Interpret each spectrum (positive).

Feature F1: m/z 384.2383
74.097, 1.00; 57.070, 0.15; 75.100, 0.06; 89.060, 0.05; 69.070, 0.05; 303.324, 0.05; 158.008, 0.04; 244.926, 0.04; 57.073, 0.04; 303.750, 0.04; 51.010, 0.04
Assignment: Composition C20H34NO6+; not identified further. A better scan would help confirm this. (p = 0.96). Retention 4.9 min.
Fragment ions: m/z 89.060 C4H9O2+; m/z 69.070 C5H9+; m/z 57.070 C4H9+

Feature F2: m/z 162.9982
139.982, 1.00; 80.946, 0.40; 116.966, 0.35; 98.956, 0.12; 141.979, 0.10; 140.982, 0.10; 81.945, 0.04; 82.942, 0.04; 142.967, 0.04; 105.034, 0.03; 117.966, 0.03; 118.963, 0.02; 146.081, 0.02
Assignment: Reads as inorganic or metal-containing ion. (p = 0.80). Retention 5.3 min.

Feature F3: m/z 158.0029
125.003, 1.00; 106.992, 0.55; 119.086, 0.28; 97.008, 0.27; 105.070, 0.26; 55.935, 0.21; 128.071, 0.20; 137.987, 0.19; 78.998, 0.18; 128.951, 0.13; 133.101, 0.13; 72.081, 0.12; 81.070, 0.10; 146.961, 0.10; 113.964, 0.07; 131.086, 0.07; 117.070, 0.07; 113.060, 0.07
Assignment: No confident match or formula. Retention 5.3 min.

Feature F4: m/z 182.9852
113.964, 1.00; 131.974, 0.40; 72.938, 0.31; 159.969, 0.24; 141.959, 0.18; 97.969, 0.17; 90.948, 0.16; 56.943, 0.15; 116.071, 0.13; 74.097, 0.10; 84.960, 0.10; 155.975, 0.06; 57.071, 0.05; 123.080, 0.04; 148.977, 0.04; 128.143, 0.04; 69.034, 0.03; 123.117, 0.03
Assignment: Reads as inorganic or metal-containing ion. (p = 0.80). Retention 5.2 min.

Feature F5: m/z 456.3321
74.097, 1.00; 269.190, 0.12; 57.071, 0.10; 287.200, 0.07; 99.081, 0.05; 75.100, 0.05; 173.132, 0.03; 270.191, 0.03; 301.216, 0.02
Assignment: Fragments with one fitting formula: 99.081 C6H11O+, 74.097 C4H12N+. Tentative formulas, best first: C25H46NO6+ 0.34. Retention 4.9 min.

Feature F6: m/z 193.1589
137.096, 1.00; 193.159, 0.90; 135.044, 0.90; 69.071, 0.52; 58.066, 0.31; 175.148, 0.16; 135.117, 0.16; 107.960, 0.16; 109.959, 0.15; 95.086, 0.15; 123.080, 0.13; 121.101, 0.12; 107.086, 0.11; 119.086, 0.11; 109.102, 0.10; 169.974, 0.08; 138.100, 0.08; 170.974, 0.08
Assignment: Ion C13H21O+, likely [M+H]+ of C13H20O; structure open. (p = 0.79). Retention 4.5 min.
Fragment ions: m/z 193.159 C13H21O+ precursor; m/z 175.148 C13H19+ (H2O lost); m/z 137.096 C9H13O+ (C4H8 lost); m/z 135.117 C10H15+ (C3H6O lost); m/z 123.080 C8H11O+ (C5H10 lost); m/z 119.086 C9H11+ (C4H10O lost); m/z 109.102 C8H13+ (C5H8O lost); m/z 107.086 C8H11+ (C5H10O lost); m/z 95.086 C7H11+ (C6H10O lost); m/z 69.071 C5H9+ (C8H12O lost)

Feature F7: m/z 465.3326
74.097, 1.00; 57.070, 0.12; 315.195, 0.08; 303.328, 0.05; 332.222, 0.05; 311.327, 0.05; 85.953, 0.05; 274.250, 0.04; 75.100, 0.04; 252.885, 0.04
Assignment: Fragments with one fitting formula: 74.097 C4H12N+, 57.070 C4H9+. Tentative formulas, best first: C26H45N2O5+ 0.30. Retention 5.0 min.

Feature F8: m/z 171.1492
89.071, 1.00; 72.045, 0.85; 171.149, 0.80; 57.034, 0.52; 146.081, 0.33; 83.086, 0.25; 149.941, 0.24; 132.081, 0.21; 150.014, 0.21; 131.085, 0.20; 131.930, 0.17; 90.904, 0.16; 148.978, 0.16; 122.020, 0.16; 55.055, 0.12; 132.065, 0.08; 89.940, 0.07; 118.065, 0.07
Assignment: Ion C9H19N2O+, likely [M+H]+ of C9H18N2O; structure open. (p = 0.72). Retention 5.1 min.
Fragment ions: m/z 171.149 C9H19N2O+ precursor; m/z 89.071 C3H9N2O+ (C6H10 lost); m/z 83.086 C6H11+ (C3H8N2O lost); m/z 72.045 C3H6NO+ (C6H13N lost); m/z 57.034 C3H5O+ (C6H14N2 lost); m/z 55.055 C4H7+ (C5H12N2O lost)

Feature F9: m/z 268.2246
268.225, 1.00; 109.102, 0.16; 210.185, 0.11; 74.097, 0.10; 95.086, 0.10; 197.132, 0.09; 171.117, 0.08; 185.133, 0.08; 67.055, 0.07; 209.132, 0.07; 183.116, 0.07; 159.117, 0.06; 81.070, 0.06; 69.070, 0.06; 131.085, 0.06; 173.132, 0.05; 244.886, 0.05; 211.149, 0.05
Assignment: Composition C14H31NNaO2+; not identified further. This ion alone may not settle the call. Retention 5.4 min.

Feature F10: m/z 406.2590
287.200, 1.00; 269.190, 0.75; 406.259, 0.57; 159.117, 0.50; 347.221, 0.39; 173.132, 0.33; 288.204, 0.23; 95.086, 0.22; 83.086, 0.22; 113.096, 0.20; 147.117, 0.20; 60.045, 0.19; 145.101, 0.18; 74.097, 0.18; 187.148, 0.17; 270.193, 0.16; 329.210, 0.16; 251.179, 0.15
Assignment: Tentative composition C23H36NO5+. (p = 0.79). Retention 5.0 min.
Candidates for C23H32O5 [M+NH4]+, with the chance of each: 6beta,17beta-Dihydroxyandrost-4-en-3-one diacetate, CC(=O)OC1CC2C(CCC3(C)C(OC(C)=O)CCC23)C2(C)CCC(=O)C=C12, p=0.04; CC(=O)OC1C=C(C)C(OC(C)=O)CC=C(C)CCC2C(C=CC1=O)C2(C)C, p=0.03; CC(=O)OC1CCC2C3CCC45CC(=O)CCC4(C3CCC12C)C5OC(C)=O, p=0.03; not listed, p=0.90
Fragment ions: m/z 406.259 C23H36NO5+ precursor; m/z 287.200 C19H27O2+ (C4H9NO3 lost); m/z 269.190 C19H25O+ (C4H11NO4 lost); m/z 187.148 C14H19+; m/z 173.132 C13H17+; m/z 159.117 C12H15+; m/z 147.117 C11H15+; m/z 145.101 C11H13+; m/z 113.096 C7H13O+; m/z 95.086 C7H11+; m/z 83.086 C6H11+

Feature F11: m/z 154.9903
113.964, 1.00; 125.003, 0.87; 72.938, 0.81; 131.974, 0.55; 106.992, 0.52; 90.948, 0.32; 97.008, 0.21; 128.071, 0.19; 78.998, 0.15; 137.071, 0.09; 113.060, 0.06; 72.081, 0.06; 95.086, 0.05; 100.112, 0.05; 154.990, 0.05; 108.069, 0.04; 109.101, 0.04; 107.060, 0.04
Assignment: Reads as iron adduct ion (FeC4H7N2O+). (p = 0.90). Retention 4.6 min.

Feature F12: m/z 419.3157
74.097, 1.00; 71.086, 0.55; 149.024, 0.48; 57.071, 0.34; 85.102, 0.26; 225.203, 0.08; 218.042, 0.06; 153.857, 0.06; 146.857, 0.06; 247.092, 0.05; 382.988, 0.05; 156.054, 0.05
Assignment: Composition C26H43O4+; not identified further. Likely class: Benzene and substituted derivatives. (p = 1.00). Retention 4.8 min.
Fragment ions: m/z 149.024 C8H5O3+; m/z 85.102 C6H13+; m/z 71.086 C5H11+; m/z 57.071 C4H9+

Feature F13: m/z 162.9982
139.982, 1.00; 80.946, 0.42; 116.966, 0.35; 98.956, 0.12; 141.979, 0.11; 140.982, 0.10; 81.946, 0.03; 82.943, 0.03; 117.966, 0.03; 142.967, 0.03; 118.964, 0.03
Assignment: Reads as inorganic or metal-containing ion. (p = 0.80). Retention 4.5 min.

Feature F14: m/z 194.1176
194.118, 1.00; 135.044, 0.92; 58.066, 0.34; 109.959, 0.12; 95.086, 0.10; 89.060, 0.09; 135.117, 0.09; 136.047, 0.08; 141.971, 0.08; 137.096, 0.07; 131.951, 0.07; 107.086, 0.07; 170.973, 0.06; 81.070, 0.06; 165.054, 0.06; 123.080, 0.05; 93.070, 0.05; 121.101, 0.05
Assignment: Ion C11H16NO2+, likely [M+H]+ of C11H15NO2; structure open. (p = 0.82). Retention 5.2 min.
Candidates for C11H15NO2 [M+H]+, with the chance of each: 4-[2-(methylamino)propyl]benzoic acid, CNC(C)Cc1ccc(C(=O)O)cc1, p=0.10; not listed, p=0.90
Fragment ions: m/z 194.118 C11H16NO2+ precursor; m/z 137.096 C9H13O+ (C2H3NO lost); m/z 135.117 C10H15+ (CHNO2 lost); m/z 135.044 C8H7O2+ (C3H9N lost); m/z 123.080 C8H11O+ (C3H5NO lost); m/z 107.086 C8H11+ (C3H5NO2 lost); m/z 95.086 C7H11+ (C4H5NO2 lost); m/z 93.070 C7H9+ (C4H7NO2 lost); m/z 81.070 C6H9+ (C5H7NO2 lost); m/z 58.066 C3H8N+ (C8H8O2 lost)

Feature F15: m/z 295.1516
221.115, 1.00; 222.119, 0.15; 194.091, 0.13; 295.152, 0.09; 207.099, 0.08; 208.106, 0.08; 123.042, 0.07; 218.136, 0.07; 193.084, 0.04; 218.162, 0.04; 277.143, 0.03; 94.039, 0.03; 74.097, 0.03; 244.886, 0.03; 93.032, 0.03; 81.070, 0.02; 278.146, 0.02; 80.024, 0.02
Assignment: Tentative formulas, best first: C14H22F3O3+ 0.09. Retention 5.0 min.

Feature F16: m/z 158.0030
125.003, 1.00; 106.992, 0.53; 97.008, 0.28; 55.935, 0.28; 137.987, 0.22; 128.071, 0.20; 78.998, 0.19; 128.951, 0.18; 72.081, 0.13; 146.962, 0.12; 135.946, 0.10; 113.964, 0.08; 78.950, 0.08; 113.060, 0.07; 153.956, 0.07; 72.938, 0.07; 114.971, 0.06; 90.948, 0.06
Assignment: Not annotated. Retention 4.5 min.

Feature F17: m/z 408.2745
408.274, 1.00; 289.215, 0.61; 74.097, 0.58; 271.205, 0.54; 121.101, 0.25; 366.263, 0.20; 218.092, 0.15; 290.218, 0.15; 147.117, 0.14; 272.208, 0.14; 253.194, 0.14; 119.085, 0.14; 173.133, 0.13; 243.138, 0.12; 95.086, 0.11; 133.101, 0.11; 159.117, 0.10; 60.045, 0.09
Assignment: Tentative composition C23H38NO5+. (p = 0.79). Retention 5.2 min.
Fragment ions: m/z 408.274 C23H38NO5+ precursor; m/z 173.133 C13H17+; m/z 159.117 C12H15+; m/z 147.117 C11H15+; m/z 119.085 C9H11+; m/z 95.086 C7H11+; m/z 74.097 C4H12N+; m/z 60.045 C2H6NO+

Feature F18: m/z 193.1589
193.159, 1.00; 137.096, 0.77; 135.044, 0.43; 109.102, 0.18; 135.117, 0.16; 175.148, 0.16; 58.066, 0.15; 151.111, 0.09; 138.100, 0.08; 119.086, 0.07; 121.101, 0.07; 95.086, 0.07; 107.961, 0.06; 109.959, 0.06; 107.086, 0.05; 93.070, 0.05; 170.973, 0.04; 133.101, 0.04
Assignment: Ion C13H21O+, likely [M+H]+ of C13H20O; structure open. (p = 0.79). Retention 5.0 min.
Fragment ions: m/z 193.159 C13H21O+ precursor; m/z 175.148 C13H19+ (H2O lost); m/z 151.111 C10H15O+ (C3H6 lost); m/z 137.096 C9H13O+ (C4H8 lost); m/z 135.117 C10H15+ (C3H6O lost); m/z 119.086 C9H11+ (C4H10O lost); m/z 109.102 C8H13+ (C5H8O lost); m/z 107.086 C8H11+ (C5H10O lost); m/z 95.086 C7H11+ (C6H10O lost); m/z 93.070 C7H9+ (C6H12O lost)

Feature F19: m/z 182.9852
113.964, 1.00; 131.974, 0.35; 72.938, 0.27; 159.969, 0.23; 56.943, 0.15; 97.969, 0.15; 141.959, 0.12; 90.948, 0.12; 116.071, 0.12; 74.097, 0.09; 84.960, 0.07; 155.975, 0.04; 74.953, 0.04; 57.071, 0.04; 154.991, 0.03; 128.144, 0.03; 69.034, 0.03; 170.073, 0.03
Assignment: Reads as inorganic or metal-containing ion. (p = 0.80). Retention 4.7 min.

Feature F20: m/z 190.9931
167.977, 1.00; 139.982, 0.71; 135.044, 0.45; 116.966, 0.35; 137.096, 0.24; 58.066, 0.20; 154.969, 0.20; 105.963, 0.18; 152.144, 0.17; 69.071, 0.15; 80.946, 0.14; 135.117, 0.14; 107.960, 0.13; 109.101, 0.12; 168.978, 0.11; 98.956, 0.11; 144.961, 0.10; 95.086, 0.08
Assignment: Reads as inorganic or metal-containing ion. (p = 0.80). Retention 4.6 min.

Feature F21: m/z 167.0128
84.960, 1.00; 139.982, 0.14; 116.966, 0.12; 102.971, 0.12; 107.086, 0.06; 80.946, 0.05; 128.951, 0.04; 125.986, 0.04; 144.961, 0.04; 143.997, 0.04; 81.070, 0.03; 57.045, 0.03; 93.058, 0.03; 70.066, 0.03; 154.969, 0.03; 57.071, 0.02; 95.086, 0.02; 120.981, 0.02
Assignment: Reads as inorganic or metal-containing ion. A better scan would help confirm this. (p = 0.78). Retention 5.1 min.

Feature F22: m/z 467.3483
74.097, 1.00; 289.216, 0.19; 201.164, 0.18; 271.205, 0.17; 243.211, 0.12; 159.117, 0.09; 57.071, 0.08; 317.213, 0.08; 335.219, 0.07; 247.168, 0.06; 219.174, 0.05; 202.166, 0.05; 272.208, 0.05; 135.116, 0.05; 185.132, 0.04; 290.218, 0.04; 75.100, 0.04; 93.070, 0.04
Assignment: Tentative composition C26H47N2O5+. This ion alone may not settle the call. (p = 0.63). Retention 5.2 min.
Fragment ions: m/z 289.216 C19H29O2+ (C7H18N2O3 lost); m/z 243.211 C18H27+; m/z 219.174 C15H23O+; m/z 201.164 C15H21+; m/z 185.132 C14H17+; m/z 159.117 C12H15+; m/z 135.116 C10H15+; m/z 74.097 C4H12N+; m/z 57.071 C4H9+

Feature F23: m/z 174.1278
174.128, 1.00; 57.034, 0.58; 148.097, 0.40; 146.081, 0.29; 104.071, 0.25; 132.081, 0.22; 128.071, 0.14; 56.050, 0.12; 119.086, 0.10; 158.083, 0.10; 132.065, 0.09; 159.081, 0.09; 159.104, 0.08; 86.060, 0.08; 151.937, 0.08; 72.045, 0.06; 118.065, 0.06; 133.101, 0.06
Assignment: Tentative composition C12H16N+. Retention 4.6 min.

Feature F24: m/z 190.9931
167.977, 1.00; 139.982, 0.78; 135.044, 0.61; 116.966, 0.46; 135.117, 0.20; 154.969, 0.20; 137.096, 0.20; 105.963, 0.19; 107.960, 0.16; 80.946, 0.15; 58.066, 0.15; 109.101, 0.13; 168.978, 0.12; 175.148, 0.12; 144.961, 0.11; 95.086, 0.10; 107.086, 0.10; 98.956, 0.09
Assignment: Reads as inorganic or metal-containing ion. (p = 0.80). Retention 5.2 min.

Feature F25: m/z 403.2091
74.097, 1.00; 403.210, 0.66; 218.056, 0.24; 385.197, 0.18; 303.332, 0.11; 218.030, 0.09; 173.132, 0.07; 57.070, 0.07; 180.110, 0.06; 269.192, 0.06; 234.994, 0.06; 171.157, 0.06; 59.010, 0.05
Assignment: Composition C21H32NaO6+; not identified further. A better scan would help confirm this. Some main peaks are unassigned, so the spectrum may be mixed. Retention 5.3 min.

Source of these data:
Source given for the study: environmental samples
Mass spectrometer: Q Exactive HF
Preparation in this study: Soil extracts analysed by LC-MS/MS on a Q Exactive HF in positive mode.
Setting: forest
Material: forest soil
Method: positive mode LC-MS/MS, Q Exactive HF
Data set: Tuebingen Forest Soil Meta-Metabolome
